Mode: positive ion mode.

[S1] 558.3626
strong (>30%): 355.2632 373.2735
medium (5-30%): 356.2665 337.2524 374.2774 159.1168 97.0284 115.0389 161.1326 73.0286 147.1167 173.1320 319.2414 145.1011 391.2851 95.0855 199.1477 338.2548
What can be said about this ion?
Ion C29H52NO9+, likely [M+NH4]+ of C29H48O9; structure open. Much of the strong signal is not assigned to this ion. Retention time: 3.8 min.

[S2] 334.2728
strong (>30%): 334.2736 [C21H36NO2+ precursor] 91.0542 [C7H7+]
medium (5-30%): 242.2114 [C14H28NO2+] 279.2313 [C18H31O2+] 58.0656 [C3H8N+] 95.0855 [C7H11+] 81.0700 [C6H9+] 109.1011 [C8H13+] 67.0546 [C5H7+] 261.2211 [C18H29O+] 243.2131 123.1167 [C9H15+] 280.2347 121.1011 [C9H13+]
weak (<5%): 69.0702 [C5H9+] 135.1168 [C10H15+] 107.0854 [C8H11+] 92.0575
What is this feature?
Ion C21H36NO2+, likely [M]+ of C21H36NO2; structure open. Retention time: 3.8 min.
Candidates for C21H36NO2 [M]+, with the chance of each: C[N+](C)(CCCCCCCCCCCC(=O)O)Cc1ccccc1 (in silico) 22%; other 78%

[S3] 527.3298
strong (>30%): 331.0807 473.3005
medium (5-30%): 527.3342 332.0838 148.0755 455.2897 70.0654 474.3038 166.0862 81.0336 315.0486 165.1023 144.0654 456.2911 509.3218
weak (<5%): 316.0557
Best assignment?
Tentative composition C27H47N2O8+. A better scan would help confirm this. Retention time: 3.8 min.

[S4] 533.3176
strong (>30%): 443.2878 533.3183 [C27H46N2NaO7+ precursor]
medium (5-30%): 444.2911 401.2768 [C22H38N2NaO3+] 140.0706 [C7H10NO2+]
weak (<5%): 413.2766 362.2323
Annotation?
Tentative composition C27H46N2NaO7+. This ion alone may not settle the call. Retention time: 3.8 min.

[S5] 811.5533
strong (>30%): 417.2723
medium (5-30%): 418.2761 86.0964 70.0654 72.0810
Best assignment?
Fragments with one fitting formula: 86.0964 C5H12N+, 72.0810 C4H10N+, 70.0654 C4H8N+. Retention time: 3.9 min.

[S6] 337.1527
strong (>30%): 177.0546 [C10H9O3+]
medium (5-30%): 145.0284 [C9H5O2+] 319.2422 178.0580 159.1171 [C12H15+] 81.0700 [C6H9+] 95.0854 [C7H11+] 107.0855 [C8H11+] 109.1010 [C8H13+] 121.1007 [C9H13+]
weak (<5%): 211.1476 [C16H19+] 209.1323 [C16H17+] 93.0700 [C7H9+]
Identity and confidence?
[M+H]+ of C20H20N2O3; best candidate, uncertain: COc1cc(C=CC(=O)NCCc2c[nH]c3ccccc23)ccc1O. Retention time: 3.9 min.
Candidates for C20H20N2O3 [M+H]+, with the chance of each: COc1cc(C=CC(=O)NCCc2c[nH]c3ccccc23)ccc1O 57%; other 43%

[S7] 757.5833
strong (>30%): 379.2955 [C22H39N2O3+] 361.2850 [C22H37N2O2+] 344.2584 [C22H34NO2+]
medium (5-30%): 72.0811 [C4H10N+] 380.2986 362.2892 245.1901 [C17H25O+] 290.2109 [C18H28NO2+] 273.1846 [C18H25O2+] 345.2619
weak (<5%): 255.1740 [C18H23O+] 147.0803 [C10H11O+] 175.0756 [C11H11O2+] 227.1799 [C17H23+] 70.0655 [C4H8N+] 67.0545 [C5H7+]
What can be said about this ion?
Tentative composition C44H77N4O6+. Retention time: 3.9 min.

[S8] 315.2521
strong (>30%): 149.0597 279.2313 [C18H31O2+] 81.0700 [C6H9+] 95.0855 [C7H11+] 67.0545 [C5H7+]
medium (5-30%): 109.1012 [C8H13+] 113.0960 [C7H13O+] 123.1167 [C9H15+] 280.2349 85.1013 [C6H13+] 149.1325 [C11H17+] 121.1011 [C9H13+] 137.1325 [C10H17+] 105.0334 [C7H5O+] 133.1010 [C10H13+] 135.1167 [C10H15+] 69.0702 [C5H9+] 150.0634
What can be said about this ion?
Ion C18H35O4+, likely [M+H]+ of C18H34O4; structure open. Class: Fatty Acyls. Retention time: 4.0 min.

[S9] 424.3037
strong (>30%): 353.2475 [C24H33O2+] 371.2580 [C24H35O3+] 335.2366 [C24H31O+]
medium (5-30%): 354.2508 389.2682 [C24H37O4+] 243.1376 372.2601 307.2415 [C23H31+] 271.1686 95.0856 [C7H11+] 390.2694 109.1013 [C8H13+] 245.1528 145.1009 [C11H13+] 424.3096 [C24H42NO5+ precursor] 336.2397 121.1009 [C9H13+] 360.2535 [C22H34NO3+]
Best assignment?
[M+NH4]+ of C24H38O5; probably CC(CCC(=O)O)C1CCC2C3C(=O)C(O)C4CC(O)CCC4(C)C3CCC12C or a near isomer. Class: Steroids and steroid derivatives. Retention time: 4.0 min.
Candidates for C24H38O5 [M+NH4]+, with the chance of each: CC(CCC(=O)O)C1CCC2C3C(=O)C(O)C4CC(O)CCC4(C)C3CCC12C 14%; other 86%

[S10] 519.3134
strong (>30%): 519.3110 [C24H48NaO10+ precursor] 447.2921
medium (5-30%): 109.0647 [C7H9O+] 448.2956 305.2468 [C18H34NaO2+] 369.2777 140.0685 109.1008 [C8H13+] 81.0697 [C6H9+] 95.0853 [C7H11+]
weak (<5%): 121.1014 [C9H13+] 93.0695 [C7H9+]
Which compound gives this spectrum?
Tentative composition C24H48NaO10+. This ion alone may not settle the call. Retention time: 4.0 min.

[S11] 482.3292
strong (>30%): 75.0265 [C3H7S+]
medium (5-30%): 92.0528 [C3H10NS+] 446.3094 [C27H44NO2S+] 428.2976 [C27H42NOS+] 337.2521 [C24H33O+]
weak (<5%): 429.3001 [C24H45O4S+] 161.1322 [C12H17+]
Annotation?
[M+H]+ of C27H47NO4S; best candidate, uncertain: CSCCNC(=O)CCC(C)C1CCC2C3C(O)C(O)C4CC(O)CCC4(C)C3CCC12C. Class: Steroids and steroid derivatives. Retention time: 4.0 min.
Candidates for C27H47NO4S [M+H]+, with the chance of each: CSCCNC(=O)CCC(C)C1CCC2C3C(O)C(O)C4CC(O)CCC4(C)C3CCC12C 57%; CSCCNC(=O)CCC(C)C1CCC2C3C(O)CC4CC(O)CCC4(C)C3CC(O)C12C 17%; other 26%

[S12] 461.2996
strong (>30%): 337.1752 [C17H25N2O5+] 84.0809 [C5H10N+] 274.1434 [C16H20NO3+] 393.2389 [C21H33N2O5+] 130.0863 [C6H12NO2+] 461.2979 [C26H41N2O5+ precursor]
medium (5-30%): 69.0702 [C5H9+] 338.1784 375.2266 [C21H31N2O4+] 405.2378 [C22H33N2O5+] 208.0974 [C11H14NO3+] 133.0650 [C9H9O+] 394.2411 255.1706 [C13H23N2O3+] 275.1475 95.0855 [C7H11+] 86.0965 [C5H12N+] 128.0703 [C6H10NO2+]
What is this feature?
Ion C26H41N2O5+, likely [M+H]+ of C26H40N2O5; structure open. Retention time: 4.0 min.

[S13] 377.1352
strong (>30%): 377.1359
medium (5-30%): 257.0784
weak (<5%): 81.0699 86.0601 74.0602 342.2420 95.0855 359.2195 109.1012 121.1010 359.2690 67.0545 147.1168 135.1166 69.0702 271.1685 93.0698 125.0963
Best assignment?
Fragments with one fitting formula: 147.1168 C11H15+, 135.1166 C10H15+, 121.1010 C9H13+, 109.1012 C8H13+, 95.0855 C7H11+, 93.0698 C7H9+, 86.0601 C4H8NO+, 81.0699 C6H9+, 74.0602 C3H8NO+, 69.0702 C5H9+, 67.0545 C5H7+. Retention time: 4.1 min.

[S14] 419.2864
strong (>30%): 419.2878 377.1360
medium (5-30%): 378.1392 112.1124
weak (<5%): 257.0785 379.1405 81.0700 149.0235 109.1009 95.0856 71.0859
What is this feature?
Tentative composition C22H40N2NaO4+. This ion alone may not settle the call. Retention time: 4.1 min.

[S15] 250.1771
strong (>30%): 250.1776 [C13H25NNaO2+ precursor]
medium (5-30%): 59.0496 [C3H7O+]
weak (<5%): 95.0855 [C7H11+] 81.0699 [C6H9+] 109.1011 [C8H13+] 134.0323 57.0704 [C4H9+] 121.1009 [C9H13+] 107.0856 [C8H11+] 67.0546 [C5H7+] 119.0858 [C9H11+] 233.1193 93.0698 [C7H9+] 233.1908 84.9602 87.0436 [C4H7O2+] 79.0545 [C6H7+] 133.1017 [C10H13+]
What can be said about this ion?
[M+Na]+ of C13H25NO2; a weak lead is 13-aminotridec-8-enoic acid, NCCCCC=CCCCCCCC(=O)O or something close to it. Class: Fatty Acyls. This ion alone may not settle the call. Retention time: 4.1 min.

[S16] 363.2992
strong (>30%): 72.0810 [C4H10N+] 363.3001 [C22H39N2O2+ precursor] 166.0864 [C9H12NO2+] 208.0965 70.0654 [C4H8N+] 57.0704 [C4H9+] 346.2744 [C22H36NO2+] 346.2026
medium (5-30%): 81.0700 [C6H9+] 167.0705 149.0235 60.0448 [C2H6NO+] 93.0698 [C7H9+] 257.1897 248.1279 131.0855 [C10H11+] 95.0855 [C7H11+] 55.0548 [C4H7+]
What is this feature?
Tentative composition C22H39N2O2+. Retention time: 4.1 min.

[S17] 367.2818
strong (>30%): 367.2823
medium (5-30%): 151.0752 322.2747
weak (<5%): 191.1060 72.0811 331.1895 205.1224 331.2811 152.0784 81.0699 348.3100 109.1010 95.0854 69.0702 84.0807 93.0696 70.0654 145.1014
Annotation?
Tentative composition C20H40NaO4+. Retention time: 4.1 min.

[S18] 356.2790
strong (>30%): 310.2732 [C19H36NO2+] 179.0339 356.2791 [C20H38NO4+ precursor]
medium (5-30%): 292.2630 [C19H34NO+] 299.0909 311.2764 197.0442 95.0855 [C7H11+] 81.0701 [C6H9+] 74.0239 [C2H4NO2+] 180.0372 109.1011 [C8H13+] 135.1168 [C10H15+] 159.1168 [C12H15+] 67.0545 [C5H7+] 147.1169 [C11H15+] 107.0856 [C8H11+] 235.0968
Which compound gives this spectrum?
Ion C20H38NO4+, likely [M+H]+ of C20H37NO4; structure open. Retention time: 4.1 min.
Candidates for C20H37NO4 [M+H]+, with the chance of each: 18-(carboxymethylamino)octadec-9-enoic acid, O=C(O)CCCCCCCC=CCCCCCCCCNCC(=O)O 6%; NC(CCCCCCCCC=CCCCCCCCC(=O)O)C(=O)O (in silico) 6%; other 88%

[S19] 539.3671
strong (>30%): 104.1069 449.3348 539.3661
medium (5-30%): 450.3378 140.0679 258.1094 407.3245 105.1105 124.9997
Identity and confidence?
Neutral losses: C5H8O4 to 407.3245. Fragments with one fitting formula: 104.1069 C5H14NO+. Retention time: 4.1 min.

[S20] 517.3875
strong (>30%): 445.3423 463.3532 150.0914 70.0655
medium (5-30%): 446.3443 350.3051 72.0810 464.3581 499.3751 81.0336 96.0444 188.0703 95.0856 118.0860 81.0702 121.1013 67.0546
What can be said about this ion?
Tentative formulas, best first: C27H53N2O7+, score 0.12. Neutral losses: H2O to 499.3751. Fragments with one fitting formula: 121.1013 C9H13+, 118.0860 C5H12NO2+, 95.0856 C7H11+, 81.0702 C6H9+, 72.0810 C4H10N+, 70.0655 C4H8N+, 67.0546 C5H7+. Retention time: 4.2 min.

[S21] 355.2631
strong (>30%): 310.2733 355.2643 [C24H35O2+ precursor] 179.0338
medium (5-30%): 159.1169 [C12H15+] 292.2630 95.0855 [C7H11+] 81.0700 [C6H9+] 109.1013 [C8H13+] 147.1168 [C11H15+] 299.0907 107.0853 [C8H11+] 213.1642 [C16H21+] 135.1166 [C10H15+] 119.0856 [C9H11+] 74.0239 121.1012 [C9H13+] 199.1484 [C15H19+] 161.1324 [C12H17+]
What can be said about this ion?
Composition C24H35O2+; not identified further. Retention time: 4.2 min.

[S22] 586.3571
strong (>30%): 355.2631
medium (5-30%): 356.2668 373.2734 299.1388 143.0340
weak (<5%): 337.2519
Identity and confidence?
Ion C30H52NO10+, likely [M+NH4]+ of C30H48O10; structure open. Much of the strong signal is not assigned to this ion. Retention time: 4.2 min.

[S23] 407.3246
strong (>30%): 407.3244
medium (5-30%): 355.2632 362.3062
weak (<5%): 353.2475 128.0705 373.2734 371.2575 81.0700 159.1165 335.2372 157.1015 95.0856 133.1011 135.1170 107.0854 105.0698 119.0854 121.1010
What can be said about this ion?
Fragments with one fitting formula: 159.1165 C12H15+, 157.1015 C12H13+, 135.1170 C10H15+, 133.1011 C10H13+, 121.1010 C9H13+, 119.0854 C9H11+, 107.0854 C8H11+, 105.0698 C8H9+, 95.0856 C7H11+, 81.0700 C6H9+. Retention time: 4.2 min.

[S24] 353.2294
strong (>30%): 353.2293 [C18H34NaO5+ precursor]
medium (5-30%): 299.2361 317.2473 335.2178 [C18H32NaO4+] 300.2386 281.2258
weak (<5%): 318.2525 211.1475 [C16H19+] 151.1117 [C10H15O+] 159.1165 [C12H15+] 81.0700 [C6H9+] 157.1015 [C12H13+] 95.0854 [C7H11+] 133.1010 [C10H13+] 173.1324 [C13H17+] 121.1007 [C9H13+] 147.1164 [C11H15+] 85.0647 [C5H9O+]
Best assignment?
Tentative composition C18H34NaO5+. Retention time: 4.2 min.

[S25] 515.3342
strong (>30%): 515.3343 [C29H48NaO6+ precursor]
medium (5-30%): 59.0496 [C3H7O+] 131.0701 [C6H11O3+] 497.3235 [C29H46NaO5+]
weak (<5%): 117.0910 [C6H13O2+] 329.2088 498.3300 189.1130 [C9H17O4+] 460.3262 95.0857 [C7H11+] 209.1151 [C10H18NaO3+] 150.0914 140.0681 351.2511 133.1012 [C10H13+] 330.2120 103.0752 [C5H11O2+] 175.1329 [C9H19O3+]
What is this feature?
Ion C29H48NaO6+, likely [M+Na]+ of C29H48O6; structure open. Retention time: 4.2 min.

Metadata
Organism: Mus musculus
Mass spectrometer: Q Exactive
Strain: C57BL/6N
Method: C18 UHPLC, Q Exactive, positive mode
Material: feces
Project: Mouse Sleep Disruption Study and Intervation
Keywords: Sleep Disruption
